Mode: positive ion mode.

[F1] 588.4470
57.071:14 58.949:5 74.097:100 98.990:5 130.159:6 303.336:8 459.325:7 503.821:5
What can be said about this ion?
Candidate ion formulas, none certain: C32H62NO8+, score 0.58. Under C32H62NO8+: assigned ions: 130.159 C8H20N+, 74.097 C4H12N+, 57.071 C4H9+. tR 10.0 min.

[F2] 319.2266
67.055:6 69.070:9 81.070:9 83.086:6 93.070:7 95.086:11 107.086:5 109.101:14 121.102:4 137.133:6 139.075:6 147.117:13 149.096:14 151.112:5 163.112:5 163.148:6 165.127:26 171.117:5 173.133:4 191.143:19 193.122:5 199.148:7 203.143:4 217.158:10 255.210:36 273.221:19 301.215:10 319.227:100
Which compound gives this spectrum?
C20H31O3+; most likely C20H30O3 as [M+H]+. No structure assigned. Class: Prenol lipids. Confidence 0.93. tR 10.0 min.
Assigned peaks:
319.227 C20H31O3+ precursor
203.143 C14H19O+ loss of C6H12O2
199.148 C15H19+ loss of C5H12O3
193.122 C12H17O2+ loss of C8H14O
191.143 C13H19O+ loss of C7H12O2
173.133 C13H17+ loss of C7H14O3
171.117 C13H15+ loss of C7H16O3
165.127 C11H17O+ loss of C9H14O2
163.148 C12H19+ loss of C8H12O3
163.112 C11H15O+ loss of C9H16O2
151.112 C10H15O+ loss of C10H16O2
149.096 C10H13O+ loss of C10H18O2
147.117 C11H15+ loss of C9H16O3
139.075 C8H11O2+ loss of C12H20O
137.133 C10H17+ loss of C10H14O3
121.102 C9H13+ loss of C11H18O3
109.101 C8H13+
107.086 C8H11+
95.086 C7H11+
93.070 C7H9+
83.086 C6H11+
81.070 C6H9+
69.070 C5H9+
67.055 C5H7+

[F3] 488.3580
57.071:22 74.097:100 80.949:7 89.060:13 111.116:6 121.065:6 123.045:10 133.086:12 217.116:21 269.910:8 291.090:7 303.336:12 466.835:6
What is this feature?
Tentative composition C26H50NO7+. Confidence 0.64. tR 10.1 min.
Assigned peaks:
123.045 C7H7O2+
121.065 C8H9O+
57.071 C4H9+

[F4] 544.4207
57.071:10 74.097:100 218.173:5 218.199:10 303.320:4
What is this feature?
Fragments with one fitting formula: 74.097 C4H12N+, 57.071 C4H9+. tR 10.1 min.

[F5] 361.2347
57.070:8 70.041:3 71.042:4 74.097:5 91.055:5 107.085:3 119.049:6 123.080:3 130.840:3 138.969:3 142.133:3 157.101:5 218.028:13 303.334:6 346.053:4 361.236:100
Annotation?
The ion is C20H34NaO4+. Another ion of the same compound would help confirm this. tR 10.1 min.

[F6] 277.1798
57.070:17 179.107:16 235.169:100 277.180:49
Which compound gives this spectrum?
[M+H]+ of C17H24O3; a weak lead is (2,6-ditert-butyl-4-formylphenyl) acetate, CC(=O)Oc1c(C(C)(C)C)cc(C=O)cc1C(C)(C)C or something close to it. Confidence 0.51. tR 10.1 min.
Assigned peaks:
277.180 C17H25O3+ precursor
235.169 C15H23O2+ loss of C2H2O
179.107 C11H15O2+ loss of C6H10O
57.070 C4H9+
Ranked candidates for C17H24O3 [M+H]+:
(2,6-ditert-butyl-4-formylphenyl) acetate, CC(=O)Oc1c(C(C)(C)C)cc(C=O)cc1C(C)(C)C (38%)
(2,4-ditert-butyl-6-formylphenyl) acetate, CC(=O)Oc1c(C=O)cc(C(C)(C)C)cc1C(C)(C)C (5%)
(3,6-ditert-butyl-2-formylphenyl) acetate, CC(=O)Oc1c(C(C)(C)C)ccc(C(C)(C)C)c1C=O (3%)
CC(=O)OC=C1C=C(C(C)(C)C)C(=O)C(C(C)(C)C)=C1 (3%)
not listed (51%)

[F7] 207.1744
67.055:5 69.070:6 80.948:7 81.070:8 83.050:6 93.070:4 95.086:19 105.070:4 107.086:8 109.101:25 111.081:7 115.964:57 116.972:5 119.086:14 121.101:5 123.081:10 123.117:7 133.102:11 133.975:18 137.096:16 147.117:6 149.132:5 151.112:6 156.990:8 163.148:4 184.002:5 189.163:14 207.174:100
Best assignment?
C14H23O+; most likely C14H22O as [M+H]+. No structure assigned. Confidence 0.75. tR 10.1 min.
Assigned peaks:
207.174 C14H23O+ precursor
163.148 C12H19+ loss of C2H4O
151.112 C10H15O+ loss of C4H8
149.132 C11H17+ loss of C3H6O
147.117 C11H15+ loss of C3H8O
137.096 C9H13O+ loss of C5H10
133.102 C10H13+ loss of C4H10O
123.117 C9H15+ loss of C5H8O
123.081 C8H11O+ loss of C6H12
121.101 C9H13+ loss of C5H10O
119.086 C9H11+ loss of C5H12O
111.081 C7H11O+ loss of C7H12
109.101 C8H13+ loss of C6H10O
107.086 C8H11+ loss of C6H12O
105.070 C8H9+ loss of C6H14O
95.086 C7H11+ loss of C7H12O
93.070 C7H9+ loss of C7H14O
83.050 C5H7O+ loss of C9H16
81.070 C6H9+ loss of C8H14O
69.070 C5H9+ loss of C9H14O
67.055 C5H7+ loss of C9H16O

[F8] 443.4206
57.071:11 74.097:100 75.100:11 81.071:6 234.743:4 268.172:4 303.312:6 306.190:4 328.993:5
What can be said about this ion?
Candidate ion formulas, none certain: C26H55N2O3+, score 0.42. Fragments with one fitting formula: 81.071 C6H9+, 74.097 C4H12N+. tR 10.1 min.

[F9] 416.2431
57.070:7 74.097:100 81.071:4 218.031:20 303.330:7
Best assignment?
Tentative composition C24H34NO5+. A better scan would help confirm this. Confidence 0.71. tR 10.1 min.
Assigned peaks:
81.071 C6H9+
74.097 C4H12N+
57.070 C4H9+

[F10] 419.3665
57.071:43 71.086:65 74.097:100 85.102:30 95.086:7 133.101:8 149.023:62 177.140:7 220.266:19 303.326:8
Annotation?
Fragments with one fitting formula: 133.101 C10H13+, 95.086 C7H11+, 85.102 C6H13+, 74.097 C4H12N+, 71.086 C5H11+, 57.071 C4H9+. tR 10.1 min.

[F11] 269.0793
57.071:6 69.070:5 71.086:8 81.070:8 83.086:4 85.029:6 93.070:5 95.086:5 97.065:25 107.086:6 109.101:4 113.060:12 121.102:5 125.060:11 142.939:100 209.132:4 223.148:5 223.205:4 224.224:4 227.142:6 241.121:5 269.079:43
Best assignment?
Fragments with one fitting formula: 125.060 C7H9O2+, 113.060 C6H9O2+, 107.086 C8H11+, 97.065 C6H9O+, 93.070 C7H9+, 85.029 C4H5O2+, 81.070 C6H9+, 71.086 C5H11+, 57.071 C4H9+. tR 10.2 min.

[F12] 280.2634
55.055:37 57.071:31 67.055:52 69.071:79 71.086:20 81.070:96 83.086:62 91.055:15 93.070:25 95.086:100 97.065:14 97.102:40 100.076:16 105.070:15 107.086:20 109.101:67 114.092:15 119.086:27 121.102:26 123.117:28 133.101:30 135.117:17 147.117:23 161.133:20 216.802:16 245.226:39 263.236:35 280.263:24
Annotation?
A weak lead: FA 18:2 amide, C18H33NO, [M+H]+. Confidence 0.66. tR 10.2 min.
Assigned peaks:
280.263 C18H34NO+ precursor
245.226 C18H29+ loss of H2O + NH3
147.117 C11H15+ loss of C7H19NO
135.117 C10H15+ loss of C8H19NO
133.101 C10H13+ loss of C8H21NO
123.117 C9H15+ loss of C9H19NO
121.102 C9H13+ loss of C9H21NO
119.086 C9H11+ loss of C9H23NO
114.092 C6H12NO+ loss of C12H22
109.101 C8H13+ loss of C10H21NO
107.086 C8H11+ loss of C10H23NO
105.070 C8H9+ loss of C10H25NO
100.076 C5H10NO+ loss of C13H24
97.102 C7H13+ loss of C11H21NO
97.065 C6H9O+ loss of C12H25N
95.086 C7H11+ loss of C11H23NO
93.070 C7H9+ loss of C11H25NO
91.055 C7H7+ loss of C11H27NO
83.086 C6H11+ loss of C12H23NO
81.070 C6H9+ loss of C12H25NO
71.086 C5H11+
69.071 C5H9+
67.055 C5H7+
57.071 C4H9+
55.055 C4H7+

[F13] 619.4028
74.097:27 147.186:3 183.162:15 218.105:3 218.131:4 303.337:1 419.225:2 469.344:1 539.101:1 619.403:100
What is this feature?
The ion is C30H60NaO11+. Another ion of the same compound would help confirm this. tR 10.2 min.

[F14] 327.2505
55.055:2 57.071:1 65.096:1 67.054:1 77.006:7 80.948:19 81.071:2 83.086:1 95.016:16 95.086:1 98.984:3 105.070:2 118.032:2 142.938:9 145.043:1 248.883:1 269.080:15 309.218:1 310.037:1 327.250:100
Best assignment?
The ion is C17H36NaO4+. Another ion of the same compound would help confirm this. tR 10.2 min.

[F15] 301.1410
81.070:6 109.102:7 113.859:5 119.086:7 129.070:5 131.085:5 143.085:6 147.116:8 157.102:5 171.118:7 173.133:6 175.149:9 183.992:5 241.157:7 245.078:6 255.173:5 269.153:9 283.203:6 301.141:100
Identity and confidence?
The ion is C16H22NaO4+. Confidence 0.93. tR 10.2 min.
Assigned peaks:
301.141 C16H22NaO4+ precursor
175.149 C13H19+ loss of C3H3NaO4
173.133 C13H17+ loss of C3H5NaO4
171.118 C13H15+ loss of C3H7NaO4
157.102 C12H13+ loss of C4H9NaO4
147.116 C11H15+ loss of C5H7NaO4
143.085 C11H11+ loss of C5H11NaO4
131.085 C10H11+ loss of C6H11NaO4
129.070 C10H9+ loss of C6H13NaO4
119.086 C9H11+ loss of C7H11NaO4
109.102 C8H13+ loss of C8H9NaO4
81.070 C6H9+

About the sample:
Source given for the study: environmental samples
MS platform: Q Exactive HF
Preparation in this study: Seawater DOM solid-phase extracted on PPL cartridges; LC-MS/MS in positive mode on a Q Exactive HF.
Extract: PPL solid-phase extraction
Material: seawater dissolved organic matter
Method: LC-MS/MS positive mode, Q Exactive HF
Setting: ocean cast 43
Title: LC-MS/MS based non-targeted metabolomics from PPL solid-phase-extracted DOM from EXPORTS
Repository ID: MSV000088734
